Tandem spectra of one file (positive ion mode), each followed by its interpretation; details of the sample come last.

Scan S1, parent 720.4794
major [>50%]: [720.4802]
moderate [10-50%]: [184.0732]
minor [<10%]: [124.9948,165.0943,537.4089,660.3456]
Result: Ion C37H71NO10P+, likely [M+H]+ of C37H70NO10P; structure open. Likely class: Glycerophospholipids. Elutes at 3.2 min.
Assigned peaks: m/z 184.0732 C5H15NO4P+; m/z 537.4089 C32H58O4P+; m/z 720.4802 C37H71NO10P+ precursor

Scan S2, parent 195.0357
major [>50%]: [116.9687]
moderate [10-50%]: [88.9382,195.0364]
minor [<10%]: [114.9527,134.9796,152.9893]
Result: Reads as inorganic or metal-containing ion. Elutes at 3.2 min.

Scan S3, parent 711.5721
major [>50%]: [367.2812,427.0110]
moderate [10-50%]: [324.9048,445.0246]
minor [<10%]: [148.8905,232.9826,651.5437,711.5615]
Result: Tentative composition C40H80NaO8+. Elutes at 3.2 min.

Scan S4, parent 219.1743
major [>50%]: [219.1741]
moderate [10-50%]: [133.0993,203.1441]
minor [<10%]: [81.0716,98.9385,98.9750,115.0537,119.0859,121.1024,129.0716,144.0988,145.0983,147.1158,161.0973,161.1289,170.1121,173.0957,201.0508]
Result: The ion is C15H23O+. A better scan would help confirm this. Elutes at 3.2 min.
Chance of each structure for C15H24O2 [M+H-H2O]+: 30% 3,5-Di-tert-butyl-4-hydroxybenzyl alcohol, CC(C)(C)c1cc(CO)cc(C(C)(C)C)c1O; 70% not listed
Assigned peaks: m/z 115.0537 C9H7+; m/z 119.0859 C9H11+; m/z 203.1441 C14H19O+ loss of CH4; m/z 219.1741 C15H23O+ precursor

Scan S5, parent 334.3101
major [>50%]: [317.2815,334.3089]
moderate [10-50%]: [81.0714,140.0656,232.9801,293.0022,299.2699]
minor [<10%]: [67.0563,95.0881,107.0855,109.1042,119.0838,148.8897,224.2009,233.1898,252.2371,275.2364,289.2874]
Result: By mass alone: 107.0855 C8H11+. No formula scored well. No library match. Elutes at 3.3 min.

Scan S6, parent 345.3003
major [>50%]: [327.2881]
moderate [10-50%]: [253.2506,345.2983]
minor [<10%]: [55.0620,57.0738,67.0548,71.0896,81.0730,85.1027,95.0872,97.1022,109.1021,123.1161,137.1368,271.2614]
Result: Tentatively the lipid MG 17:0 (C20H40O4, [M+H]+). A better scan would help confirm this. Elutes at 3.3 min.
Assigned peaks: m/z 109.1021 C8H13+; m/z 327.2881 C20H39O3+ loss of H2O; m/z 345.2983 C20H41O4+ precursor

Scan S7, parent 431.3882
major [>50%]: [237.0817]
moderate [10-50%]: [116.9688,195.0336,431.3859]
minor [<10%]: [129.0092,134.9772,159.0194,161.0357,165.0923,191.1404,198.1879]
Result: Tentative composition C29H51O2+. Much of the strong signal is not assigned to this ion. Elutes at 3.3 min.

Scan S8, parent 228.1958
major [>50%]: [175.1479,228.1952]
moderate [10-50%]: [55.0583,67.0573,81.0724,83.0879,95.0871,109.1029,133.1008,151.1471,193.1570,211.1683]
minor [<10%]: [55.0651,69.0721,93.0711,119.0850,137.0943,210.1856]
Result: The ion is C13H26NO2+. A better scan would help confirm this. Elutes at 3.3 min.

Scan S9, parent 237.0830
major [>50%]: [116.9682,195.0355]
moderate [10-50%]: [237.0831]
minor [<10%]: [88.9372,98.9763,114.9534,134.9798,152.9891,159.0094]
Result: Reads as calcium adduct ion (CaC8H21O3S+). Elutes at 3.4 min.

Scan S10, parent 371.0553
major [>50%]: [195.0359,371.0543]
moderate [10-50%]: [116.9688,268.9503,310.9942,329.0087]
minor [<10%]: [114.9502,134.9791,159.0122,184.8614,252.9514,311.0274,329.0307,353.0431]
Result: Reads as metal adduct ion. Elutes at 3.4 min.

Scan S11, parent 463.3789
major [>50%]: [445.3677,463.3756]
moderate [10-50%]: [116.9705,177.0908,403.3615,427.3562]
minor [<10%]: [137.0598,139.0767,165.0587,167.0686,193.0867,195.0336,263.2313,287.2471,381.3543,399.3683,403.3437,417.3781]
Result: Tentative composition C29H51O4+. This ion alone may not settle the call. Elutes at 3.4 min.
Assigned peaks: m/z 137.0598 C8H9O2+; m/z 177.0908 C11H13O2+; m/z 193.0867 C11H13O3+; m/z 427.3562 C29H47O2+ loss of 2 H2O; m/z 445.3677 C29H49O3+ loss of H2O; m/z 463.3756 C29H51O4+ precursor

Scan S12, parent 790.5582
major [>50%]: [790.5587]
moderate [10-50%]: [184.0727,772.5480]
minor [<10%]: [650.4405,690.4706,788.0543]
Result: Tentative composition C42H81NO10P+. Elutes at 3.6 min.
Assigned peaks: m/z 184.0727 C5H15NO4P+; m/z 650.4405 C33H65NO9P+; m/z 690.4706 C36H69NO9P+; m/z 772.5480 C42H79NO9P+ loss of H2O; m/z 790.5587 C42H81NO10P+ precursor

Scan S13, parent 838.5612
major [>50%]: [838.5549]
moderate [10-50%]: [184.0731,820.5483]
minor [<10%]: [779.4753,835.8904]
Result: Ion C46H81NO10P+, likely [M+H]+ of C46H80NO10P; structure open. Likely class: Glycerophospholipids. Elutes at 3.7 min.
Assigned peaks: m/z 184.0731 C5H15NO4P+; m/z 820.5483 C46H79NO9P+ loss of H2O; m/z 838.5549 C46H81NO10P+ precursor

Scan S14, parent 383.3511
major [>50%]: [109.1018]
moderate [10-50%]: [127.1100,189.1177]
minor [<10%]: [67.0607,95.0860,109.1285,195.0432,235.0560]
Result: Ion C24H47O3+, likely [M+H]+ of C24H46O3; structure open. Likely class: Fatty Acyls. Elutes at 3.7 min.
Assigned peaks: m/z 95.0860 C7H11+; m/z 109.1018 C8H13+

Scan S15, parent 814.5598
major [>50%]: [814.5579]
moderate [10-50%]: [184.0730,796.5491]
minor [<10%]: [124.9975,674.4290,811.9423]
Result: Tentative composition C44H81NO10P+. Likely class: Glycerophospholipids. Elutes at 3.7 min.
Assigned peaks: m/z 184.0730 C5H15NO4P+; m/z 796.5491 C44H79NO9P+ loss of H2O; m/z 814.5579 C44H81NO10P+ precursor

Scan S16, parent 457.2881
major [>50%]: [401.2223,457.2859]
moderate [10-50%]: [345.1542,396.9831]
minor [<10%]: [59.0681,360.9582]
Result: Tentative composition C28H42O3P+. A better scan would help confirm this. Elutes at 3.8 min.
Chance of each structure for C28H41O3P [M+H]+: 15% CC(C)(C)c1cc(C(C)(C)C)c2op(O)oc3c(C(C)(C)C)cc(C(C)(C)C)cc3c2c1; 85% not listed
Assigned peaks: m/z 401.2223 C24H34O3P+ loss of C4H8; m/z 457.2859 C28H42O3P+ precursor

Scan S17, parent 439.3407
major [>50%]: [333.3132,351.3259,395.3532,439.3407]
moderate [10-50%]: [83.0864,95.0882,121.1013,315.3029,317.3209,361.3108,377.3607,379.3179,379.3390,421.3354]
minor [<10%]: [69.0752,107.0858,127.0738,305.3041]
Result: The ion is C26H47O5+. This ion alone may not settle the call. Elutes at 4.0 min.

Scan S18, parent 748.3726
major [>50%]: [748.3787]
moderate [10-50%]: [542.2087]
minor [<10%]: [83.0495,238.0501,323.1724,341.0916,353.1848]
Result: Tentative formulas, best first: C35H58NO16+, score 0.43. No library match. Elutes at 4.0 min.

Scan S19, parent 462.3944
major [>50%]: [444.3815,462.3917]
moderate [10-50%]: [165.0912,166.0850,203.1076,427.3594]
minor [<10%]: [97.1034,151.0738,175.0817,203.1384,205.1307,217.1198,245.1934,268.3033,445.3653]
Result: The ion is C29H52NO3+. A better scan would help confirm this. Elutes at 4.1 min.
Assigned peaks: m/z 165.0912 C10H13O2+; m/z 203.1076 C13H15O2+; m/z 427.3594 C29H47O2+ loss of H2O + NH3; m/z 444.3815 C29H50NO2+ loss of H2O; m/z 462.3917 C29H52NO3+ precursor

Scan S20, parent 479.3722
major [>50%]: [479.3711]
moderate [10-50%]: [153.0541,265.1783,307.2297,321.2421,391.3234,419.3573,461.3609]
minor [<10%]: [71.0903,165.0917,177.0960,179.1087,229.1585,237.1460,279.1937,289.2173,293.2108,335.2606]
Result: The ion is C29H51O5+. A better scan would help confirm this. Elutes at 4.2 min.

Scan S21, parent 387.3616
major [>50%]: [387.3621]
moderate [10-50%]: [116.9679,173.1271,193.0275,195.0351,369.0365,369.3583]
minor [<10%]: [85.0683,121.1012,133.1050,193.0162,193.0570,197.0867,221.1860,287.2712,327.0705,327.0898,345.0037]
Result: By mass alone: 121.1012 C9H13+. No formula scored well. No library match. Elutes at 4.2 min.

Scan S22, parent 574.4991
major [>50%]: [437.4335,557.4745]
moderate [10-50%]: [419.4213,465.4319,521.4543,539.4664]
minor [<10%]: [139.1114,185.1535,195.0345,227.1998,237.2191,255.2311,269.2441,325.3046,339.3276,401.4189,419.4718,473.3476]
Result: Ion C33H68NO6+, likely [M+NH4]+ of C33H64O6; structure open. Elutes at 4.2 min.
Assigned peaks: m/z 227.1998 C14H27O2+; m/z 255.2311 C16H31O2+; m/z 437.4335 C29H57O2+; m/z 465.4319 C30H57O3+; m/z 521.4543 C33H61O4+ loss of 2 H2O + NH3; m/z 539.4664 C33H63O5+ loss of H2O + NH3

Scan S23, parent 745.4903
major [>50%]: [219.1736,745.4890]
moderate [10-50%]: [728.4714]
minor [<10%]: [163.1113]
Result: [M+NH4]+ of C44H61N3O6; best candidate, uncertain: CC(C)(C)c1cc(Cn2c(=O)n(Cc3cc(C(C)(C)C)c(O)c(C(C)(C)C)c3)c(=O)n(Cc3cc(C(C)(C)C)c(O)c(C(C)(C)C)c3)c2=O)ccc1O. Likely class: Benzene and substituted derivatives. Elutes at 4.3 min.
Chance of each structure for C44H61N3O6 [M+NH4]+: 67% CC(C)(C)c1cc(Cn2c(=O)n(Cc3cc(C(C)(C)C)c(O)c(C(C)(C)C)c3)c(=O)n(Cc3cc(C(C)(C)C)c(O)c(C(C)(C)C)c3)c2=O)ccc1O; 33% not listed
Assigned peaks: m/z 163.1113 C11H15O+; m/z 219.1736 C15H23O+; m/z 745.4890 C44H65N4O6+ precursor

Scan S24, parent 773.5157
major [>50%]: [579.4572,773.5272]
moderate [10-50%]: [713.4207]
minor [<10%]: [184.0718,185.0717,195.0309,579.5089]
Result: Tentatively the lipid PS 35:3 (C41H74NO10P, [M+H]+). The selected precursor is its M+1 isotope peak. Elutes at 4.3 min.

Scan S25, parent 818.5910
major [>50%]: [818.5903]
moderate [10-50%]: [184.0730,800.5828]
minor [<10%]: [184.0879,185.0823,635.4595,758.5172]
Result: Ion C44H85NO10P+, likely [M+H]+ of C44H84NO10P; structure open. A better scan would help confirm this. Elutes at 4.3 min.
Assigned peaks: m/z 184.0730 C5H15NO4P+; m/z 800.5828 C44H83NO9P+ loss of H2O; m/z 818.5903 C44H85NO10P+ precursor

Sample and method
Source: Homo sapiens
Study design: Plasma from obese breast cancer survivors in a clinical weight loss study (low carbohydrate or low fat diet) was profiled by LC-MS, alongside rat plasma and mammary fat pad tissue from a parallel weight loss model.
Sample: method: QTOF positive mode; material: plasma
Dataset: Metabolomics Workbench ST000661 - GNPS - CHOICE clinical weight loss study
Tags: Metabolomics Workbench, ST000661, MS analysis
